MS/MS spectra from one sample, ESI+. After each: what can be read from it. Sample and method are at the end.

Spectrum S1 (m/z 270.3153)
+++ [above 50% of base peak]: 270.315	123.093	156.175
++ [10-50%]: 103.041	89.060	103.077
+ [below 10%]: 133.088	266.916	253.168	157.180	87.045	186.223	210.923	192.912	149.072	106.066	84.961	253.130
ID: Best ion formula, uncertain: C18H40N+. A better scan would help confirm this. RT 59 s.

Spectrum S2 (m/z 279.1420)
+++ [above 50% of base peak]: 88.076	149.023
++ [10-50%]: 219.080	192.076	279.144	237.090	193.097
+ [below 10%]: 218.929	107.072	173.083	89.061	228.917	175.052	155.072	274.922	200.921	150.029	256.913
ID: C13H19N4O3+; most likely C13H18N4O3 as [M+H]+. No structure assigned. Confidence 0.88. RT 59 s.
Annotated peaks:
  88.076 C4H10NO+
  107.072 C4H11O3+
  149.023 C8H5O3+
  173.083 C9H9N4+
  175.052 C9H7N2O2+
  192.076 C9H10N3O2+ (C4H9NO lost)
  193.097 C10H13N2O2+ (C3H6N2O lost)
  219.080 C11H11N2O3+ (C2H8N2 lost)
  279.144 C13H19N4O3+ precursor

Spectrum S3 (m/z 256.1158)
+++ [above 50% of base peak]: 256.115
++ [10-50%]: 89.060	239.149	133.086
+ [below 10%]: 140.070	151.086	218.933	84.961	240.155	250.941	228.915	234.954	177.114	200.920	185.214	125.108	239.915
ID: C10H19NNaO5+; most likely C10H19NO5 as [M+Na]+. No structure assigned. A better scan would help confirm this. Confidence 0.85. RT 62 s.
Annotated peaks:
  89.060 C4H9O2+
  177.114 C8H17O4+ (C2H2NNaO lost)
  256.115 C10H19NNaO5+ precursor

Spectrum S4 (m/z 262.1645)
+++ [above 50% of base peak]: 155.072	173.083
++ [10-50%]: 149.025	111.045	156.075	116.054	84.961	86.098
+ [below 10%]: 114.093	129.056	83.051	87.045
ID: Low-mass fragments fit 87.045 C4H7O2+, 86.098 C5H12N+, 83.051 C5H7O+. No confident formula. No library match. RT 64 s.

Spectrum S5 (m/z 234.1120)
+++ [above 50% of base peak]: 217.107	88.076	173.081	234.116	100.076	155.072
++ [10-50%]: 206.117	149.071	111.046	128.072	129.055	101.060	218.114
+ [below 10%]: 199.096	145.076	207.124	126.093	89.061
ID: Best ion formula, uncertain: C13H16NO3+. Confidence 0.80. RT 64 s.
Annotated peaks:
  88.076 C4H10NO+
  100.076 C5H10NO+
  101.060 C5H9O2+
  111.046 C6H7O2+
  126.093 C7H12NO+
  128.072 C6H10NO2+
  129.055 C6H9O3+
  206.117 C12H16NO2+ (CO lost)

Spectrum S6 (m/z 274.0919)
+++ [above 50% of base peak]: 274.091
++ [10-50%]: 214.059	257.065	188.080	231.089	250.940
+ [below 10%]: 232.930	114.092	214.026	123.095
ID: C10H13N5NaO3+; most likely C10H13N5O3 as [M+Na]+. No structure assigned. Another ion of the same compound would help confirm this. Confidence 0.79. RT 65 s.
Annotated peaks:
  114.092 C6H12NO+
  214.059 C9H9N3NaO2+ (CH4N2O lost)
  231.089 C9H12N4NaO2+ (HNCO lost)
  257.065 C10H10N4NaO3+ (NH3 lost)
  274.091 C10H13N5NaO3+ precursor

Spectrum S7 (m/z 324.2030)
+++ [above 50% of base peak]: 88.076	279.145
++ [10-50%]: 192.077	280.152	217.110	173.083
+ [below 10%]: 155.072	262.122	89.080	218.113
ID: Losses from the precursor: C2H7N to 279.145. Low-mass fragments fit 88.076 C4H10NO+. Formula candidates: C14H30NO7+ (score 0.22, explains 70%). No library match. RT 65 s.

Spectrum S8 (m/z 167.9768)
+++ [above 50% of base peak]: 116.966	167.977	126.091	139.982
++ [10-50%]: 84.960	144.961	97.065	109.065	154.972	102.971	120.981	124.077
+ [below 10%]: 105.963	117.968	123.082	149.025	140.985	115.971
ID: Likely inorganic or metal-containing ion. Confidence 0.80. RT 65 s.

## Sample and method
Source: Homo sapiens
MS platform: Q Exactive
Study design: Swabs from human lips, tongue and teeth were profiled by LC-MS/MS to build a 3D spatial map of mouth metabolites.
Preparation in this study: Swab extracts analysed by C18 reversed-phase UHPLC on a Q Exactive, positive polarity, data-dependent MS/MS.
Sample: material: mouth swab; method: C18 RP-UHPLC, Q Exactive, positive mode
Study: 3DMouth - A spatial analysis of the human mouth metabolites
Keywords: Human, Swab, Mouth, Teeth
Accession: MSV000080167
